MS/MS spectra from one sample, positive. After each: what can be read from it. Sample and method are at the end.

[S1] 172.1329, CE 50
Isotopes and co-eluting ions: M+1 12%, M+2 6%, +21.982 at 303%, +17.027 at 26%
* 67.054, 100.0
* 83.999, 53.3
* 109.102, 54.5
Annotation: The ion is C9H18NO2+. Observed at 12.9 min.
Fragment ions: 67.054 C5H7+; 109.102 C8H13+ loss of CH5NO2

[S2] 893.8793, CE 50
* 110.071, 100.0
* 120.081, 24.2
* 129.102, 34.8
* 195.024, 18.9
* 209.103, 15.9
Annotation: Fragments with one fitting formula: 129.102 C6H13N2O+, 120.081 C8H10N+, 110.071 C5H8N3+. No formula scored well. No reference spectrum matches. The spectrum may be mixed. Observed at 12.9 min.

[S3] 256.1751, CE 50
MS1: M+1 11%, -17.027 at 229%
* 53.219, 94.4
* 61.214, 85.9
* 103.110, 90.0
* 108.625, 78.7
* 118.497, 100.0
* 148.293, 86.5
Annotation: The ion is C10H26NO6+. This ion alone may not settle the call. Much of the strong signal is not assigned to this ion. Observed at 12.9 min.

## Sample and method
Source: Homo sapiens (uninfected)
Acquired on: Thermo Orbitrap Exploris 240
Treatment: vehicle (DMSO)
Health: uninfected
Time: 12 h
Material: red blood cells
Sample: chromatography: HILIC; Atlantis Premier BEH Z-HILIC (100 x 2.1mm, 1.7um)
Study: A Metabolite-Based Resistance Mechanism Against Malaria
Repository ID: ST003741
